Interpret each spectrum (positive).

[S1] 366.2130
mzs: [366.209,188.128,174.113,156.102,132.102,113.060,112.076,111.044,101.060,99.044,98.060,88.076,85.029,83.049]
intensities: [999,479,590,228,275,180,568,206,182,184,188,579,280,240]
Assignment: Candidate ion formulas, none certain: C16H32NO8+, score 0.87. Under C16H32NO8+: peaks explained: 188.128 C9H18NO3+, 174.113 C8H16NO3+, 156.102 C8H14NO2+, 113.060 C6H9O2+, 111.044 C6H7O2+, 101.060 C5H9O2+, 99.044 C5H7O2+, 85.029 C4H5O2+, 83.049 C5H7O+. Observed at 95 s.

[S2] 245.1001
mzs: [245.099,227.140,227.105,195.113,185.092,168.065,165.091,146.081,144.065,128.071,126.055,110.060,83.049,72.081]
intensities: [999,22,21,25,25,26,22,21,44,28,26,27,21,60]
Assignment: Low-mass fragments fit 128.071 C6H10NO2+, 126.055 C6H8NO2+, 110.060 C6H8NO+, 83.049 C5H7O+, 72.081 C4H10N+. Observed at 96 s.

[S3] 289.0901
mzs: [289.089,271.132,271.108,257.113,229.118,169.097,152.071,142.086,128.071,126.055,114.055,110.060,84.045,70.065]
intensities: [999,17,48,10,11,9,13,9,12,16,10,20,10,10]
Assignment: Low-mass fragments fit 152.071 C8H10NO2+, 142.086 C7H12NO2+, 128.071 C6H10NO2+, 126.055 C6H8NO2+, 114.055 C5H8NO2+, 110.060 C6H8NO+, 84.045 C4H6NO+, 70.065 C4H8N+. Often a marker: 84.045 (glutamate or glutamine fragment), 70.065 (proline immonium); isomers are possible. Observed at 98 s.

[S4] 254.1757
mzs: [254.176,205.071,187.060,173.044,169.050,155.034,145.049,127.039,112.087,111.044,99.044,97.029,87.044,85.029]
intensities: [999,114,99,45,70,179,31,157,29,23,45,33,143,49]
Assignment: Low-mass fragments fit 127.039 C6H7O3+, 111.044 C6H7O2+, 99.044 C5H7O2+, 97.029 C5H5O2+, 87.044 C4H7O2+, 85.029 C4H5O2+. Observed at 98 s.

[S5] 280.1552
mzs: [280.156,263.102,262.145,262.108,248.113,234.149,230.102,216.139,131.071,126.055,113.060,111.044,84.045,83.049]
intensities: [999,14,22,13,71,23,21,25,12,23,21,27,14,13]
assignment: ["C15H22NO4+ precursor",null,null,null,null,"C14H20NO2+",null,"C14H18NO+","C6H11O3+","C6H8NO2+","C6H9O2+","C6H7O2+","C4H6NO+","C5H7O+"]
Assignment: Best ion formula, uncertain: C15H22NO4+. Confidence 0.87. Observed at 100 s.

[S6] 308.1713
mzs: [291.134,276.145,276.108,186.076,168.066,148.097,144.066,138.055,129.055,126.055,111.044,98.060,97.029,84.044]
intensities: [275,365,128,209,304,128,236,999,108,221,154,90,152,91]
assignment: [null,"C12H22NO6+",null,null,"C8H10NO3+","C6H14NO3+","C6H10NO3+","C7H8NO2+","C6H9O3+","C6H8NO2+","C6H7O2+","C5H8NO+","C5H5O2+","C4H6NO+"]
Assignment: C13H26NO7+; most likely C13H25NO7 as [M+H]+. No structure assigned. Confidence 0.82. Observed at 103 s.

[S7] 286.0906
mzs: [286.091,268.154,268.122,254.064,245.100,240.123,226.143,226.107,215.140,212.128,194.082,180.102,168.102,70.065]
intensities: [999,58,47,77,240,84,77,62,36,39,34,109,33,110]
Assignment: Ion formula C10H17NNaO7+; adduct and structure open. Another ion of the same compound would help confirm this. Observed at 104 s.

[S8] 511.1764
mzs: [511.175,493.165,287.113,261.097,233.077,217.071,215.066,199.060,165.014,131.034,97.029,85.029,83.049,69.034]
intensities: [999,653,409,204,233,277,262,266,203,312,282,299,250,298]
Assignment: Precursor loses H2O to 493.165. Low-mass fragments fit 97.029 C5H5O2+, 85.029 C4H5O2+, 83.049 C5H7O+, 69.034 C4H5O+. Candidate ion formulas, none certain: C23H31N2O9S+, score 0.10. Observed at 106 s.

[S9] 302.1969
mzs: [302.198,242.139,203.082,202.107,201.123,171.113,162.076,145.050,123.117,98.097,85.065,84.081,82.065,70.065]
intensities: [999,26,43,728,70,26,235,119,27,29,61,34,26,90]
assignment: ["C15H28NO5+ precursor",null,null,"C9H16NO4+",null,null,"C6H12NO4+","C6H9O4+ (*CCOC(=O)CCC(=O)O)",null,"C6H12N+","C5H9O+","C5H10N+ tetrahydropyridinium (piperidine type)",null,"C4H8N+"]
Assignment: [M+H]+ of C15H27NO5, probably CC1(C)CC(O)CC(C)(C)N1CCOC(=O)CCC(=O)O. Confidence 0.71. Observed at 107 s.
Candidates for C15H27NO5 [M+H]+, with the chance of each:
CC1(C)CC(O)CC(C)(C)N1CCOC(=O)CCC(=O)O (0.71)
something else (0.29)

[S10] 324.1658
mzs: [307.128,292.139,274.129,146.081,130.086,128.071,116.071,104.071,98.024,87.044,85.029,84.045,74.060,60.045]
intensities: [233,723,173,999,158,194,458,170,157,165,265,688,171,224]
assignment: [null,"C12H22NO7+","C12H20NO6+","C6H12NO3+","C6H12NO2+","C6H10NO2+","C5H10NO2+","C4H10NO2+","C4H4NO2+","C4H7O2+","C4H5O2+","C4H6NO+","C3H8NO+","C2H6NO+"]
Assignment: C13H26NO8+; most likely C13H25NO8 as [M+H]+. No structure assigned. Confidence 0.86. Observed at 108 s.

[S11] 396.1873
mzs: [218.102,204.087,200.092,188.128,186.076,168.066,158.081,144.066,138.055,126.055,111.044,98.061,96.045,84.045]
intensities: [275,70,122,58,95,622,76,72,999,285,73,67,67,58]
assignment: ["C9H16NO5+","C8H14NO5+","C9H14NO4+","C9H18NO3+","C8H12NO4+","C8H10NO3+","C7H12NO3+","C6H10NO3+","C7H8NO2+","C6H8NO2+","C6H7O2+","C5H8NO+","C5H6NO+","C4H6NO+"]
Assignment: [M+H]+ of C16H29NO10; a weak lead is COC1OC(C)C(OC2OC(CO)C(O)C(OC)C2NC(C)=O)C(O)C1O or something close to it. Class: Organooxygen compounds. Confidence 0.50. Observed at 112 s.

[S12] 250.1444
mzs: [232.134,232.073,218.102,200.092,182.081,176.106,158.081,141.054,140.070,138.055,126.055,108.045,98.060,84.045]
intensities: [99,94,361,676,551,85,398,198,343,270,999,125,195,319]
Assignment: Precursor loses C5H8 to 182.081. Low-mass fragments fit 158.081 C7H12NO3+, 141.054 C7H9O3+, 140.070 C7H10NO2+, 138.055 C7H8NO2+, 126.055 C6H8NO2+, 108.045 C6H6NO+, 98.060 C5H8NO+, 84.045 C4H6NO+. Often a marker: 84.045 (glutamate or glutamine fragment); isomers are possible. Observed at 113 s.

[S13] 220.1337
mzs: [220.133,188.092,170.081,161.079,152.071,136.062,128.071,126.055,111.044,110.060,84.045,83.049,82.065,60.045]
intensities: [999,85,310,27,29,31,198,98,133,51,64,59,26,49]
assignment: ["C13H18NO2+ precursor",null,null,null,"C8H10NO2+",null,"C6H10NO2+","C6H8NO2+","C6H7O2+","C6H8NO+","C4H6NO+","C5H7O+","C5H8N+","C2H6NO+"]
Assignment: C13H18NO2+; most likely C13H17NO2 as [M+H]+. No structure assigned. Confidence 0.78. Observed at 115 s.

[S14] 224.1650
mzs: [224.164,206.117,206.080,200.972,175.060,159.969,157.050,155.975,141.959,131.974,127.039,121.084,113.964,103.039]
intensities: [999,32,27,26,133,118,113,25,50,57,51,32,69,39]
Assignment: Best ion formula, uncertain: C13H22NO2+. Another ion of the same compound would help confirm this. Observed at 116 s.

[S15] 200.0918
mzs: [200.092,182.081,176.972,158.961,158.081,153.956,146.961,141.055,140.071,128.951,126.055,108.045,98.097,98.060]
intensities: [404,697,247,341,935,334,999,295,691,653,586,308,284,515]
assignment: ["C9H14NO4+ precursor","C9H12NO3+",null,null,"C7H12NO3+",null,null,"C7H9O3+","C7H10NO2+",null,"C6H8NO2+","C6H6NO+","C6H12N+","C5H8NO+"]
Assignment: Ion formula C9H14NO4+; adduct and structure open. Confidence 1.00. Observed at 117 s.
Candidates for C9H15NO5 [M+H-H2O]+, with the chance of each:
COC1C2COC(O2)C(NC(C)=O)C1O (0.13)
something else (0.87)

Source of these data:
Listed for the study as a whole: environmental samples, Synechococcus
Mass spectrometer: Q Exactive
Study design: An interlaboratory ring trial of non-targeted LC-MS/MS for dissolved organic matter. Seawater DOM extract was mixed with different proportions of Synechococcus algal extract and compared with an algae-only sample and a process blank with standards.
Method: positive mode, Q Exactive, MS2 DDA
Material: marine DOM extract with 5 ug/mL algae extract added
Title: DOM LCMS Interlab Ring Trial - Lab 2
